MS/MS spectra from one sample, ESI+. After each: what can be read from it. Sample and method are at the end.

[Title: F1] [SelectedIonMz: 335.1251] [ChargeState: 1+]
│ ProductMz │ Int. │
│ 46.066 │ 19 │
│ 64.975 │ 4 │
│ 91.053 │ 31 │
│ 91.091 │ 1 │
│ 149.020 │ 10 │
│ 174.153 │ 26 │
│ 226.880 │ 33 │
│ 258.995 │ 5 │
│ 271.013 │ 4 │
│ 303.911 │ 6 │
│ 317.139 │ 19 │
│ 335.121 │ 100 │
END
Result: Fragments with one fitting formula: 91.053 C7H7+, 46.066 C2H8N+.

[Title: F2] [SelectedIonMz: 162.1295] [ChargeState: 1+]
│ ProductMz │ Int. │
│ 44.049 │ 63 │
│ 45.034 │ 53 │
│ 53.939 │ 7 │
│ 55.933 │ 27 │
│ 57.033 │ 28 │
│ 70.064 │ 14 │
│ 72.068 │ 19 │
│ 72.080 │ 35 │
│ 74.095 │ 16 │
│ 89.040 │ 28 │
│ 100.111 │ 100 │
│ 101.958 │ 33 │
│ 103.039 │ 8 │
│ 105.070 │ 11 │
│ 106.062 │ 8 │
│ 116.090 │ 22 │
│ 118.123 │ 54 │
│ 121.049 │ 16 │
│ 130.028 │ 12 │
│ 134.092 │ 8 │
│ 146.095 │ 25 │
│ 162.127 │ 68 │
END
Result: Fragments with one fitting formula: 105.070 C8H9+, 100.111 C6H14N+, 72.080 C4H10N+, 44.049 C2H6N+.

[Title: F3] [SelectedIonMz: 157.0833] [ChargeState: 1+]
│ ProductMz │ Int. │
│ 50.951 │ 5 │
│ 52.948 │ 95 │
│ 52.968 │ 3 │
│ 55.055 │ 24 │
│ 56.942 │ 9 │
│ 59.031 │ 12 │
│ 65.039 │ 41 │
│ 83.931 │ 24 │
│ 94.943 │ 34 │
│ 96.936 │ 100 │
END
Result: Reads as inorganic or metal-containing ion.

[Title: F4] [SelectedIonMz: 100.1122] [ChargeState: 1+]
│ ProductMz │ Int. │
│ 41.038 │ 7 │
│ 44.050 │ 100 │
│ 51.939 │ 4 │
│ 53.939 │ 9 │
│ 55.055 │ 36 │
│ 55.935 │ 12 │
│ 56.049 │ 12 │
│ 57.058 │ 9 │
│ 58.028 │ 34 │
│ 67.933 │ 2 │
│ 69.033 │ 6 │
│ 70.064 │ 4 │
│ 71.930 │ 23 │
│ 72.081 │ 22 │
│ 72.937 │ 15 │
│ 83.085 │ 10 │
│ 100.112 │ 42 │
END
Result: Tentative composition C6H14N+. This spectrum alone may not be enough to confirm it.
Assigned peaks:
100.112 C6H14N+ (precursor)
83.085 C6H11+ (loss of NH3)
72.081 C4H10N+ (loss of C2H4)
56.049 C3H6N+ (loss of C3H8)
44.050 C2H6N+ (loss of C4H8)
41.038 C3H5+ (loss of C3H9N)
Structure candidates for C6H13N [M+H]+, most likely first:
CC1CCCCN1 0.09
Cyclohexylamine, NC1CCCCC1 0.05
not listed 0.86

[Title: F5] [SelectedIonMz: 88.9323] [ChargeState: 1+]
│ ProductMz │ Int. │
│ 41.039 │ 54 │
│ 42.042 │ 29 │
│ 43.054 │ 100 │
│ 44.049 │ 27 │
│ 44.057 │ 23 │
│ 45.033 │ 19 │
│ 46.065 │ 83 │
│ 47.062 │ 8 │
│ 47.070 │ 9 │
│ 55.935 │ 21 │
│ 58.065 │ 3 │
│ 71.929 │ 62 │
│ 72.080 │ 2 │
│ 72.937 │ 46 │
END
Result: Probably not a sample metabolite as such: iron adduct ion, FeHO2+.

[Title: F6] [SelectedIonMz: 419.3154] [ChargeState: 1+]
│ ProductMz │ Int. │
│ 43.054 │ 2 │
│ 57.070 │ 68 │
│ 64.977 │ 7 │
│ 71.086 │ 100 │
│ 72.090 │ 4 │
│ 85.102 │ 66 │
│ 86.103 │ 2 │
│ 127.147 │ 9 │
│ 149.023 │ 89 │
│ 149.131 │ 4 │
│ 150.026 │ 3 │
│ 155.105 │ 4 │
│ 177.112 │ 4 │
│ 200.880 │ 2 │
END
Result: Ranked ion formulas (unconfirmed): C26H43O4+ 0.88. If right, neutral C26H42O4, [M+H]+. Under C26H43O4+: fragment formulas: 149.023 C8H5O3+, 127.147 C9H19+, 85.102 C6H13+, 71.086 C5H11+, 57.070 C4H9+. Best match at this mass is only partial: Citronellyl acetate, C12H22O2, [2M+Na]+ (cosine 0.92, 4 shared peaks).

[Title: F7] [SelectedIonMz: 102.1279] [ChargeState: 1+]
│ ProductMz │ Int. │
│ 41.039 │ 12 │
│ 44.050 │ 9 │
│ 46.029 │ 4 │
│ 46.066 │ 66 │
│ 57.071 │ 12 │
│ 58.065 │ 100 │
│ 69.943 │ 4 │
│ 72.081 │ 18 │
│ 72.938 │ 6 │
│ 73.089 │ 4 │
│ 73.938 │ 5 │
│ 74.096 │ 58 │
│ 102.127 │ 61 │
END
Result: [M+H]+ of C6H15N, probably Triethylamine, CCN(CC)CC. Likely class: Organonitrogen compounds.
Assigned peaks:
102.127 C6H16N+ (precursor)
74.096 C4H12N+ (loss of C2H4)
72.081 C4H10N+ (loss of C2H6)
58.065 C3H8N+ (loss of C3H8)
57.071 C4H9+ (loss of C2H7N)
46.066 C2H8N+ (loss of C4H8)
44.050 C2H6N+ (loss of C4H10)
41.039 C3H5+ (loss of C3H11N)
Structure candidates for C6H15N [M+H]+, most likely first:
Triethylamine, CCN(CC)CC 0.80
not listed 0.20

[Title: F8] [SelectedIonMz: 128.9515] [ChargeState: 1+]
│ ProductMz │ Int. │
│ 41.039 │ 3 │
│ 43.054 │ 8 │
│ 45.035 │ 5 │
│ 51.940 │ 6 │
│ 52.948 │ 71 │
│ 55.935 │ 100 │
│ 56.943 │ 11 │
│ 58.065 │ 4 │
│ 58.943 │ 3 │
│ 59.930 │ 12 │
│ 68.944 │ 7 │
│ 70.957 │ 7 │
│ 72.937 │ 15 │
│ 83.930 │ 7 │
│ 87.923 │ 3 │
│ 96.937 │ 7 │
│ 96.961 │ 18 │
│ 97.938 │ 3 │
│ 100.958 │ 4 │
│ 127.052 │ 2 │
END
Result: Reads as inorganic or metal-containing ion.

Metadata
Species: Homo sapiens
Acquired on: 6545 Q-TOF LC/MS
Study: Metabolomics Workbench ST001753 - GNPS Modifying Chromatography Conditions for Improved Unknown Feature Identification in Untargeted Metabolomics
